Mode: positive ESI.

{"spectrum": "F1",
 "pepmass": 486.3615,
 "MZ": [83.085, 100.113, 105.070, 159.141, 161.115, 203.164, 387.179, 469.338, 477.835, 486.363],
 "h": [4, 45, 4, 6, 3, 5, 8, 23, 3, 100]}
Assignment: Losses from the precursor: NH3 to 469.338. Small ions: 105.070 C8H9+, 100.113 C6H14N+, 83.085 C6H11+. It comes off at 0.6 min.

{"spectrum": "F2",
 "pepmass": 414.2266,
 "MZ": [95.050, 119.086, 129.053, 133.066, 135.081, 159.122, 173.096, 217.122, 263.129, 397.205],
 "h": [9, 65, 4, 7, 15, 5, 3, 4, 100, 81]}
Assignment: C24H32NO5+; most likely C24H28O5 as [M+NH4]+. No structure assigned. Confidence 0.86. It comes off at 1.1 min.

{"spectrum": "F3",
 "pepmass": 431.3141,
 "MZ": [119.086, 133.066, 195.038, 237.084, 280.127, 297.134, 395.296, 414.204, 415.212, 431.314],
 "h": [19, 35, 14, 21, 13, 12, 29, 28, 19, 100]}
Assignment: Losses from the precursor: 2 H2O to 395.296. [M+H]+ of C27H42O4; best candidate, uncertain: CC(CCCC(C)C1CCC2C3C(O)CC4=CC(=O)CCC4(C)C3CCC12C)C(=O)O. It comes off at 0.8 min.

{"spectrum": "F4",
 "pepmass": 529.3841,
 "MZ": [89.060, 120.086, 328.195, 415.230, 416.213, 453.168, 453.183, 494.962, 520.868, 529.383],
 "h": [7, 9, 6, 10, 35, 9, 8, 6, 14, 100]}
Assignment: Small ions: 89.060 C4H9O2+. It comes off at 0.7 min.

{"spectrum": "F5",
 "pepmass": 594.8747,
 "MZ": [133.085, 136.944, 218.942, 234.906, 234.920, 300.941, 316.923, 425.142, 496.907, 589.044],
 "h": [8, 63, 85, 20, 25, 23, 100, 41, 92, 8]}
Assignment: Reads as inorganic or metal-containing ion. Confidence 0.80. It comes off at 0.5 min.

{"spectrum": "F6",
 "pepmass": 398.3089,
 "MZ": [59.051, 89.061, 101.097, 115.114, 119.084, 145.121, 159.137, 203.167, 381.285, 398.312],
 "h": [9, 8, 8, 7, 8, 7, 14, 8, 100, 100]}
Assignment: Losses from the precursor: NH3 to 381.285. C19H44NO7+; most likely C19H40O7 as [M+NH4]+. No structure assigned. Confidence 0.77. It comes off at 0.6 min.
Candidates for C19H40O7 [M+NH4]+, with the chance of each: CCCCOCCOCCOCCOCCOCCOCCOCCC 11%; CCCCCCOCCOCCOCCOCCOCCOCCOC 9%; none of these 80%

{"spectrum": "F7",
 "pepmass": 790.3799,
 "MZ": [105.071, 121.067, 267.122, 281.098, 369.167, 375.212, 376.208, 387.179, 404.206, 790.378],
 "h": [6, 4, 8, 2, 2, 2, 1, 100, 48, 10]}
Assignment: Ion formula probably C44H56NO12+. Another ion of the same compound would help confirm this. Confidence 0.74. It comes off at 0.6 min.

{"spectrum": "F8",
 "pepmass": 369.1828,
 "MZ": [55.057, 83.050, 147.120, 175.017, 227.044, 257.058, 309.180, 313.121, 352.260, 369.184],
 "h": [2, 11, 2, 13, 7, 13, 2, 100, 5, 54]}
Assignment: Losses from the precursor: C4H8 to 313.121. Small ions: 83.050 C5H7O+. Formula candidates: C18H29N2O4S+ 0.18. It comes off at 0.8 min.

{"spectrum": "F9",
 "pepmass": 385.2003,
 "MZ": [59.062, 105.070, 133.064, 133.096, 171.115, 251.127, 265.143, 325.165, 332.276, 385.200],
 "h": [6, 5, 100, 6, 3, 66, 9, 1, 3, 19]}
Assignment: C23H29O5+; most likely C23H28O5 as [M+H]+. No structure assigned. Confidence 0.85. It comes off at 1.0 min.

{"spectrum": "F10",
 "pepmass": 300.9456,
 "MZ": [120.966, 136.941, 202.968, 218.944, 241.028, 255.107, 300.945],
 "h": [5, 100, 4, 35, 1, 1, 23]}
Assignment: Reads as inorganic or metal-containing ion. Confidence 0.80. It comes off at 0.5 min.

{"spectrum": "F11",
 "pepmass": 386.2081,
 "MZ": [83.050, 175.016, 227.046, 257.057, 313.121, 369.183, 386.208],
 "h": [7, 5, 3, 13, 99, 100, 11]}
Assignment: Losses from the precursor: NH3 to 369.183. Ion formula probably C19H33NO5P+. Confidence 0.57. It comes off at 0.8 min.

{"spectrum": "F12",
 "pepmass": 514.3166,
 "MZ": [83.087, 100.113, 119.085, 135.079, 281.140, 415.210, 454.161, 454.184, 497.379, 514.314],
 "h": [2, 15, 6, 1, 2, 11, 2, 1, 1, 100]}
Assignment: Small ions: 100.113 C6H14N+. Formula candidates: C30H44NO6+ 0.26. It comes off at 0.6 min.

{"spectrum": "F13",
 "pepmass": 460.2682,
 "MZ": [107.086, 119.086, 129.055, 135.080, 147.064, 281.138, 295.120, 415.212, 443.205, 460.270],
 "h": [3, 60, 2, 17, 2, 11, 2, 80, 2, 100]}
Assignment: Losses from the precursor: C2H7N to 415.212. Ion formula probably C26H38NO6+. Confidence 0.59. It comes off at 0.6 min.

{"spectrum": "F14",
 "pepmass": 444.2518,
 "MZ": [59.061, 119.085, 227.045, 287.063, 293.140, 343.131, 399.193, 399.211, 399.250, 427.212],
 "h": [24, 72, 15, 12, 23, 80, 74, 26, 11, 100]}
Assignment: Losses from the precursor: C2H7N to 399.193. Small ions: 59.061 C2H7N2+. Formula candidates: C21H38N3O5S+ 0.11. It comes off at 1.0 min.

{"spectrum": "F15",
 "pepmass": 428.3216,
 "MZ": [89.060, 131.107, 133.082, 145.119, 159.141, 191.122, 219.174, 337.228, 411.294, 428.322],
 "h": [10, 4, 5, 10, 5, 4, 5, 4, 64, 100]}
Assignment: Losses from the precursor: NH3 to 411.294. Ion formula probably C20H46NO8+. The call may need more than this one scan. Confidence 0.58. It comes off at 0.5 min.

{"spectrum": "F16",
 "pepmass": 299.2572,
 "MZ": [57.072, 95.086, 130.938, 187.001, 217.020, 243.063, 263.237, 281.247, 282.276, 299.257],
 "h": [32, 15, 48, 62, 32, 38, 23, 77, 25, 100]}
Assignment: Losses from the precursor: H2O to 281.247, 2 H2O to 263.237. Ion formula C18H35O3+; adduct and structure open. This scan alone may not settle the call. It comes off at 1.1 min.

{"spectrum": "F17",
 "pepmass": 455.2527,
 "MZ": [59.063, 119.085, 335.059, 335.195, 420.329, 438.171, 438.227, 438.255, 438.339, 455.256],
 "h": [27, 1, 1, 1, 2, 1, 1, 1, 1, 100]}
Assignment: Ion formula probably C26H35N2O5+. Another ion of the same compound would help confirm this. It comes off at 0.9 min.

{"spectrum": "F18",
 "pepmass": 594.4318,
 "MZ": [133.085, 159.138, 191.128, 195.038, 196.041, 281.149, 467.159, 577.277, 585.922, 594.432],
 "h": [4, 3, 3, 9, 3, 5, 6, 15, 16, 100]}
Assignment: No annotation. It comes off at 1.1 min.

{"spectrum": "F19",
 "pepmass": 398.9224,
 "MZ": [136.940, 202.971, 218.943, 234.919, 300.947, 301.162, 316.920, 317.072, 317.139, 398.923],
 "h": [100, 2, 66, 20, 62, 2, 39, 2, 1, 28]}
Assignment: Reads as inorganic or metal-containing ion. Confidence 0.80. It comes off at 0.5 min.

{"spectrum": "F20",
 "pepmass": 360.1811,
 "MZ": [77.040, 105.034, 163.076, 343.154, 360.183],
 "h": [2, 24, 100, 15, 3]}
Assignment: Losses from the precursor: NH3 to 343.154. [M+NH4]+ of C20H22O5; a weak lead is Di(propylene glycol) dibenzoate, CC(COCC(C)OC(=O)c1ccccc1)OC(=O)c1ccccc1 or something close to it. Confidence 0.58. It comes off at 1.0 min.
Candidates for C20H22O5 [M+NH4]+, with the chance of each: Di(propylene glycol) dibenzoate, CC(COCC(C)OC(=O)c1ccccc1)OC(=O)c1ccccc1 40%; 3-(3-benzoyloxypropoxy)propyl benzoate, O=C(OCCCOCCCOC(=O)c1ccccc1)c1ccccc1 8%; 2-(2-benzoyloxypropoxy)propyl benzoate, CC(COC(=O)c1ccccc1)OCC(C)OC(=O)c1ccccc1 4%; 2-(1-benzoyloxypropan-2-yloxy)propyl benzoate, CC(COC(=O)c1ccccc1)OC(C)COC(=O)c1ccccc1 3%; none of these 45%

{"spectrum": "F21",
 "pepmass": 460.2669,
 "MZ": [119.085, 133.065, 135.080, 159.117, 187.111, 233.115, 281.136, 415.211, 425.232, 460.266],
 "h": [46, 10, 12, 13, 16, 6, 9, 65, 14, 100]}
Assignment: Losses from the precursor: H2O + NH3 to 425.232, C2H7N to 415.211. Ion formula probably C25H35N5NaO2+. Confidence 0.52. It comes off at 1.1 min.
Candidates for C25H35N5O2 [M+Na]+, with the chance of each: N=C(N)c1ccc(OCCCC2CCN(CCCOc3ccc(C(=N)N)cc3)CC2)cc1 16%; none of these 84%

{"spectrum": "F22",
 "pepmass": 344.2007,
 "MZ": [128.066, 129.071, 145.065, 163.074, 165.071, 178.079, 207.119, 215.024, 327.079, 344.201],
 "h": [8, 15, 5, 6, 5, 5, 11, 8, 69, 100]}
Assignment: Ion formula probably C24H26NO+. It comes off at 1.1 min.

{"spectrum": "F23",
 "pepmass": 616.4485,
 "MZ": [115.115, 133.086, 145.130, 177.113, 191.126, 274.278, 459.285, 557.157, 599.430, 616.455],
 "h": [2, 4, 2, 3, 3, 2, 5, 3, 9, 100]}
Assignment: Unassigned. It comes off at 1.1 min.

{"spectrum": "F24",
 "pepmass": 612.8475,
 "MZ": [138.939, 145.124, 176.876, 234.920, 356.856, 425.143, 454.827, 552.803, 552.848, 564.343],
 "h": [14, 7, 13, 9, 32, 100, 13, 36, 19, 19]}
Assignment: Reads as inorganic or metal-containing ion. This scan alone may not settle the call. Confidence 0.78. It comes off at 0.5 min.

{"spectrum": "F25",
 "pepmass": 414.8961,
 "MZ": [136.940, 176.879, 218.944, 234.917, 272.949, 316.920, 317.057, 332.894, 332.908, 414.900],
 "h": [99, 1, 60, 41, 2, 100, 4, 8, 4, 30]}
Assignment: Reads as inorganic or metal-containing ion. Confidence 0.80. It comes off at 0.5 min.

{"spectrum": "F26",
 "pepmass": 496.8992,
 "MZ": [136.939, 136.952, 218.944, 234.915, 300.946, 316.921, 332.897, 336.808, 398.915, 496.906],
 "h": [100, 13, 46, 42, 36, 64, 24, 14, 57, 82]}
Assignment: Reads as inorganic or metal-containing ion. Confidence 0.80. It comes off at 0.5 min.

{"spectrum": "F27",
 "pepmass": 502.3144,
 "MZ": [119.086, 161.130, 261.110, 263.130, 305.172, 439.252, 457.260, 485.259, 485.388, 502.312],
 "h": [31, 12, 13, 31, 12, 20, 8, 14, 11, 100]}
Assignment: Losses from the precursor: C2H7N to 457.260. Small ions: 119.086 C9H11+. It comes off at 1.1 min.

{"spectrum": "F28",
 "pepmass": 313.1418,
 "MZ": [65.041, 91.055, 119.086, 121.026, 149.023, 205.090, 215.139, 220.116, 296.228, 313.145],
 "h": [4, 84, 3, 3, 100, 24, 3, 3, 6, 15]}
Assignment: [M+H]+ of C19H20O4; probably Benzyl butyl phthalate, CCCCOC(=O)c1ccccc1C(=O)OCc1ccccc1 or a near isomer. Likely class: Benzene and substituted derivatives. Confidence 0.81. It comes off at 1.1 min.
Candidates for C19H20O4 [M+H]+, with the chance of each: Benzyl butyl phthalate, CCCCOC(=O)c1ccccc1C(=O)OCc1ccccc1 47%; none of these 53%

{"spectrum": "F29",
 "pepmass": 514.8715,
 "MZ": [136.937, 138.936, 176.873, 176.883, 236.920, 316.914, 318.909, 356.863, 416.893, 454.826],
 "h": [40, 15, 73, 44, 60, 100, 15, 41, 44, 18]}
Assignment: Reads as inorganic or metal-containing ion. This scan alone may not settle the call. Confidence 0.78. It comes off at 0.5 min.

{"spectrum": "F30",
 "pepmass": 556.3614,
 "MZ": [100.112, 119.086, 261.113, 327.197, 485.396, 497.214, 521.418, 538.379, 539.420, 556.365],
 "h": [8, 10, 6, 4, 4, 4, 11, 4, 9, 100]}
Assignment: Small ions: 119.086 C9H11+, 100.112 C6H14N+. It comes off at 1.1 min.

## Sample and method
Organism: Homo sapiens
Treatment: before aromatase inhibitor therapy
Method: positive mode
Clinical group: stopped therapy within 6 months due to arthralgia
Material: serum
Time: baseline
Data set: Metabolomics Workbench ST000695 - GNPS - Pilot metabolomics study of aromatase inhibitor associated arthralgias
